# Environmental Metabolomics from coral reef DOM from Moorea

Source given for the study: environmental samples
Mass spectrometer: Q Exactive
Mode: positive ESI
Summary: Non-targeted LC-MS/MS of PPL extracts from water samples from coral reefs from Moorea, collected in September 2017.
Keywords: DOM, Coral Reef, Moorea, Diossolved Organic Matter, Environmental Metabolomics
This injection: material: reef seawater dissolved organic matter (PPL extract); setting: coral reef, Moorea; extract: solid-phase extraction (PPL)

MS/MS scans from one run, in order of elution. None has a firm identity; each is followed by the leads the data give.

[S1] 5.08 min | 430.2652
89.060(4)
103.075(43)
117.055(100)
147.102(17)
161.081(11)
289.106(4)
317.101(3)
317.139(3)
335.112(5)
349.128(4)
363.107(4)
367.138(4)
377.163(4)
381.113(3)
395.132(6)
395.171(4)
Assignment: Low-mass fragments fit 161.081 C7H13O4+, 147.102 C7H15O3+, 117.055 C5H9O3+, 103.075 C5H11O2+. Formula: undetermined. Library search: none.

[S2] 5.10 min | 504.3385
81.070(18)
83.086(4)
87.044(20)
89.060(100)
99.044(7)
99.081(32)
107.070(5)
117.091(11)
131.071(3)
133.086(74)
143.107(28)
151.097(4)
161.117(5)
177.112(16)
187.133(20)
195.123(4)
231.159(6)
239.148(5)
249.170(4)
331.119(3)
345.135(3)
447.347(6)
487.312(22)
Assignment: Low-mass fragments fit 143.107 C8H15O2+, 133.086 C6H13O3+, 117.091 C6H13O2+, 99.081 C6H11O+, 99.044 C5H7O2+, 89.060 C4H9O2+, 87.044 C4H7O2+, 81.070 C6H9+. Possible markers: 133.086 (polyethylene glycol unit), 89.060 (polyethylene glycol unit). Formula: undetermined. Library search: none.

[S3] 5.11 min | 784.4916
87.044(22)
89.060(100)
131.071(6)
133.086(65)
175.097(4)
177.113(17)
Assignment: Low-mass fragments fit 133.086 C6H13O3+, 131.071 C6H11O3+, 89.060 C4H9O2+, 87.044 C4H7O2+. Possible markers: 133.086 (polyethylene glycol unit), 89.060 (polyethylene glycol unit). Formula: undetermined. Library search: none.

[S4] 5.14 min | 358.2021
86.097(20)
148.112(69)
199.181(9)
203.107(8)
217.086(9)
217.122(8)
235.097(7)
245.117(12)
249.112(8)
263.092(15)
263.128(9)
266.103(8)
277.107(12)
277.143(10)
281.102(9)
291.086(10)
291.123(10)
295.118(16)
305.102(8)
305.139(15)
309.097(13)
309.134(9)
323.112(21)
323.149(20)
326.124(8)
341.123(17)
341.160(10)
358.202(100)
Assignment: Low-mass fragments fit 148.112 C10H14N+, 86.097 C5H12N+. Possible markers: 86.097 (leucine or isoleucine immonium). Formula: undetermined. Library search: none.

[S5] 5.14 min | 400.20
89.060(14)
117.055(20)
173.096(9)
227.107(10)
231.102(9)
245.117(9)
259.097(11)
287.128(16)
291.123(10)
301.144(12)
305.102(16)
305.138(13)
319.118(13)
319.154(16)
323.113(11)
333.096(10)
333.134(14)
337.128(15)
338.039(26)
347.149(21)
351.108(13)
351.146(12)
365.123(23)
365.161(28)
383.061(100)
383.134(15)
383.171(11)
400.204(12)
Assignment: Low-mass fragments fit 117.055 C5H9O3+, 89.060 C4H9O2+. Formula: undetermined. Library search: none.

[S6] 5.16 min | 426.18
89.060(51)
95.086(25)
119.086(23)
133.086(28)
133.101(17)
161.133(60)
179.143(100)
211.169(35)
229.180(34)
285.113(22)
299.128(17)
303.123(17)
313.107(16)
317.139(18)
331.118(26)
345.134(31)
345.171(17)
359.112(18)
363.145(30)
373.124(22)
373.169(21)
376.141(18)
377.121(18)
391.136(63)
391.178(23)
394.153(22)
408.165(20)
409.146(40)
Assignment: Low-mass fragments fit 161.133 C12H17+, 133.101 C10H13+, 133.086 C6H13O3+, 119.086 C9H11+, 95.086 C7H11+, 89.060 C4H9O2+. Possible markers: 133.086 (polyethylene glycol unit), 89.060 (polyethylene glycol unit). Formula: undetermined. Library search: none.

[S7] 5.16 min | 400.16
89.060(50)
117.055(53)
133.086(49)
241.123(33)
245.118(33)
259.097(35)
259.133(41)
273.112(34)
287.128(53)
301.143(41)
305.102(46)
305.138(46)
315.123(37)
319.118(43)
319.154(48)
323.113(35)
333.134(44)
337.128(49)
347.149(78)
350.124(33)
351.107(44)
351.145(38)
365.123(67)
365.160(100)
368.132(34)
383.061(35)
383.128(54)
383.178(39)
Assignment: Low-mass fragments fit 133.086 C6H13O3+, 117.055 C5H9O3+, 89.060 C4H9O2+. Possible markers: 133.086 (polyethylene glycol unit), 89.060 (polyethylene glycol unit). Formula: undetermined. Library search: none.

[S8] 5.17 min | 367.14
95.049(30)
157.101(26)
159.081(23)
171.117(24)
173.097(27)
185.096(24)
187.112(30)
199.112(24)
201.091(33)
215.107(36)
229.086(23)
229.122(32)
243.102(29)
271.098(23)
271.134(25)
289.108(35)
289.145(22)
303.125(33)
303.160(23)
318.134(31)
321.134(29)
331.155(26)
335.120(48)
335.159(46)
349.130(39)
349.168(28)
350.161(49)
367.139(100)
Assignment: Likely calcium adduct ion: CaC13H26N3O5Na+.

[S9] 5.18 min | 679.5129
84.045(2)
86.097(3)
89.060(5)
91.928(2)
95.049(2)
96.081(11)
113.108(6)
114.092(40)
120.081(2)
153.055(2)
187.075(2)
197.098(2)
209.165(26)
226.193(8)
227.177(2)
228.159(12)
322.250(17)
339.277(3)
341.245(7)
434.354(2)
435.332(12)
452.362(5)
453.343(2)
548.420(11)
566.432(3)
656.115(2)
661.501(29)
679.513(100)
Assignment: Low-mass fragments fit 120.081 C8H10N+, 114.092 C6H12NO+, 113.108 C6H13N2+, 96.081 C6H10N+, 95.049 C6H7O+, 89.060 C4H9O2+, 86.097 C5H12N+. Formula: undetermined. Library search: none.

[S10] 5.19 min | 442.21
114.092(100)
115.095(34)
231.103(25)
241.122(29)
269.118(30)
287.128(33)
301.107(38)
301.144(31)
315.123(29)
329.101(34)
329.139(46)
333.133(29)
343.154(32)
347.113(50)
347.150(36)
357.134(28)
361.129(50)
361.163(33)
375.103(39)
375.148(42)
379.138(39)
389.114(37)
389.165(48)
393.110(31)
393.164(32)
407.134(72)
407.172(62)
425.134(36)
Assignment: Low-mass fragments fit 114.092 C6H12NO+. Formula: undetermined. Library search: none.

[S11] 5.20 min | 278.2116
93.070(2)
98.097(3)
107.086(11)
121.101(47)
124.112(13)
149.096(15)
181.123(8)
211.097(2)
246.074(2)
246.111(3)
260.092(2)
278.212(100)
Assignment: Low-mass fragments fit 149.096 C10H13O+, 124.112 C8H14N+, 121.101 C9H13+, 107.086 C8H11+, 98.097 C6H12N+. Formula: undetermined. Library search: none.

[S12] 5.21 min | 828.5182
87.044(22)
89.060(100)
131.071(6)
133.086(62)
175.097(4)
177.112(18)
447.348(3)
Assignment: Low-mass fragments fit 133.086 C6H13O3+, 131.071 C6H11O3+, 89.060 C4H9O2+, 87.044 C4H7O2+. Possible markers: 133.086 (polyethylene glycol unit), 89.060 (polyethylene glycol unit). Formula: undetermined. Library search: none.

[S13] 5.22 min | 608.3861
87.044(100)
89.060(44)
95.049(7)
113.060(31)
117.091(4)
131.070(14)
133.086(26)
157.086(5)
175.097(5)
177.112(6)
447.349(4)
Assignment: Low-mass fragments fit 133.086 C6H13O3+, 131.070 C6H11O3+, 113.060 C6H9O2+, 95.049 C6H7O+, 89.060 C4H9O2+, 87.044 C4H7O2+. Possible markers: 133.086 (polyethylene glycol unit), 89.060 (polyethylene glycol unit). Formula: undetermined. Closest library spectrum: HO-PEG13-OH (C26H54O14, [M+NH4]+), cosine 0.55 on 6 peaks; too weak to name it.

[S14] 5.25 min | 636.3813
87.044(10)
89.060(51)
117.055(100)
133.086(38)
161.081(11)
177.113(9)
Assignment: Low-mass fragments fit 161.081 C7H13O4+, 133.086 C6H13O3+, 117.055 C5H9O3+, 89.060 C4H9O2+, 87.044 C4H7O2+. Possible markers: 133.086 (polyethylene glycol unit), 89.060 (polyethylene glycol unit). Formula: undetermined. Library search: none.

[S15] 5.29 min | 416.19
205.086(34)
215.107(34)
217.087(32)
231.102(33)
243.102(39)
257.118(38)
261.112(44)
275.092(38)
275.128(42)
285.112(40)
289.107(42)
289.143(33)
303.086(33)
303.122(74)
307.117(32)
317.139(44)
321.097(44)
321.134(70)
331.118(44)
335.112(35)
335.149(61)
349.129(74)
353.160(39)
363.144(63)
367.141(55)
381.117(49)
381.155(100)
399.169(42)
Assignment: Formula: undetermined. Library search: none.

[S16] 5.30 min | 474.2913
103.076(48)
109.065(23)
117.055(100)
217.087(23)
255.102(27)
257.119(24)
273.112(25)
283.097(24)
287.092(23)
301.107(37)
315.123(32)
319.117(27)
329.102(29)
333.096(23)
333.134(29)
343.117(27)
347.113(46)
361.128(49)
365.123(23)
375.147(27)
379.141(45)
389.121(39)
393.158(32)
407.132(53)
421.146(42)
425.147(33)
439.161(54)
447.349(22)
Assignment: Low-mass fragments fit 117.055 C5H9O3+, 109.065 C7H9O+, 103.076 C5H11O2+. Formula: undetermined. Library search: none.

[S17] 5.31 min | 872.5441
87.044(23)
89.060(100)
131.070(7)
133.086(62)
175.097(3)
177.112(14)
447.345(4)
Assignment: Low-mass fragments fit 133.086 C6H13O3+, 131.070 C6H11O3+, 89.060 C4H9O2+, 87.044 C4H7O2+. Possible markers: 133.086 (polyethylene glycol unit), 89.060 (polyethylene glycol unit). Formula: undetermined. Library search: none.

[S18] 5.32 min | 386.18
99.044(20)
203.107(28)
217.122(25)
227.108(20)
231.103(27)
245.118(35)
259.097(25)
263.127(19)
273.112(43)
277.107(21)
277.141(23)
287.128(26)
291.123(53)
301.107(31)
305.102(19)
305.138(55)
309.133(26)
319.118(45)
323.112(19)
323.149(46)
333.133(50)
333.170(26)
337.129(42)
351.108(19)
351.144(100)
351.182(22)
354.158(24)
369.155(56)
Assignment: Low-mass fragments fit 99.044 C5H7O2+. Formula: undetermined. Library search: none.

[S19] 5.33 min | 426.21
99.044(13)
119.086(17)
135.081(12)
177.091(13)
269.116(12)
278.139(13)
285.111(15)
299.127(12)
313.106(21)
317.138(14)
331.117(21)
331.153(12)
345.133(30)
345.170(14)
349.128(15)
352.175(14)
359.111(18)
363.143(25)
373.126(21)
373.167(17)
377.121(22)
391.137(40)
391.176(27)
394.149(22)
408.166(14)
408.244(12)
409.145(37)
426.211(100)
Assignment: Low-mass fragments fit 135.081 C9H11O+, 119.086 C9H11+, 99.044 C5H7O2+. Formula: undetermined. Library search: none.
